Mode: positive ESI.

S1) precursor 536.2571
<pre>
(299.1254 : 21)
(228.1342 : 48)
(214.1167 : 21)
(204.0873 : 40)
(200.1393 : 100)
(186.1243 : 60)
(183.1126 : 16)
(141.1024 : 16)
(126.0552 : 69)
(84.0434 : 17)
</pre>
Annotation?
Low-mass fragments fit 141.1024 C7H13N2O+, 126.0552 C6H8NO2+. Formula: undetermined. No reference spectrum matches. Elutes at 29 s.

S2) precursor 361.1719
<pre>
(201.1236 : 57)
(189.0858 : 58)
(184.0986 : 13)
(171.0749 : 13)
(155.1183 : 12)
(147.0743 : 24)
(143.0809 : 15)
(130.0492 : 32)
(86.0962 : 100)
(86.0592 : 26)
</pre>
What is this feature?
Low-mass fragments fit 155.1183 C8H15N2O+, 143.0809 C6H11N2O2+, 130.0492 C5H8NO3+, 86.0962 C5H12N+. Often a marker: 86.0962 (leucine or isoleucine immonium); isomers are possible. Formula: undetermined. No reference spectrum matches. Elutes at 53 s.

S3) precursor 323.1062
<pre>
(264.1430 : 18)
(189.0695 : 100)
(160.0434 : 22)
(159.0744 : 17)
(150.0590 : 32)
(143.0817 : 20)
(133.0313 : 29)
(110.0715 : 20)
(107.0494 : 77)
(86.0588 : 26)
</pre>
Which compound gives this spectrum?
Ion C15H19N2O4S+, likely [M+H]+ of C15H18N2O4S; structure open. A better scan would help confirm this. Estimated probability 0.91. Elutes at 33 s.

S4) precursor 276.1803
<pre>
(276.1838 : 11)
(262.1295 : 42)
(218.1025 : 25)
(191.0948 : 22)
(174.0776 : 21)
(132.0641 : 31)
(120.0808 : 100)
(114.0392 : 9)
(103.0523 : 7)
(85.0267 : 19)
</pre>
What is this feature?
Formula: undetermined. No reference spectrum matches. Elutes at 81 s.

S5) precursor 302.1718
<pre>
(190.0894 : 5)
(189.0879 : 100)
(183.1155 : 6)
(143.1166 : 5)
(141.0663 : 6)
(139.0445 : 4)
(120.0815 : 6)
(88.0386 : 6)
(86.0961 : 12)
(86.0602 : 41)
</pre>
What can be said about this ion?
Low-mass fragments fit 141.0663 C6H9N2O2+, 88.0386 C3H6NO2+, 86.0961 C5H12N+, 86.0602 C4H8NO+. Formula: undetermined. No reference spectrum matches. Elutes at 40 s.

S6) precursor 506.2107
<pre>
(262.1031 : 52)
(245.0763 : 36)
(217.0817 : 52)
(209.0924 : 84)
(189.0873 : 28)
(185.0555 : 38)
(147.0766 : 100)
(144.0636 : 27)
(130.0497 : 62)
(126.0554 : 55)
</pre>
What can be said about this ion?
Low-mass fragments fit 147.0766 C5H11N2O3+, 130.0497 C5H8NO3+, 126.0554 C6H8NO2+. Formula: undetermined. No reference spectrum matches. Elutes at 31 s.

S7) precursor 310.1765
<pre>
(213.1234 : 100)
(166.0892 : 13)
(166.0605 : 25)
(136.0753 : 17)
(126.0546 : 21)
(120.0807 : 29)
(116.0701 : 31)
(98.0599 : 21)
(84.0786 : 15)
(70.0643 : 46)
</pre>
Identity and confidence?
Tentative composition C15H24N3O4+. This spectrum alone may not be enough to confirm it. Estimated probability 0.73. Elutes at 36 s.
Candidates for C15H23N3O4 [M+H]+, with the chance of each: Pro-Pro-Pro, O=C(O)C1CCCN1C(=O)C1CCCN1C(=O)C1CCCN1 (44%); none of these (56%)

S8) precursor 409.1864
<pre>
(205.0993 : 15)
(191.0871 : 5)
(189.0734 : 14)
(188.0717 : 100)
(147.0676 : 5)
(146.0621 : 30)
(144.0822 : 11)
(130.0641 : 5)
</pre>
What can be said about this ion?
Tentative composition C22H25N4O4+. Another ion of the same compound would help confirm this. Elutes at 85 s.

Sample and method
Source: Acinonyx jubatus
Acquired on: maXis
Treatment: original diet (Special Beef)
Material: feces
Health: healthy
Method: C18 positive ESI maXis
Data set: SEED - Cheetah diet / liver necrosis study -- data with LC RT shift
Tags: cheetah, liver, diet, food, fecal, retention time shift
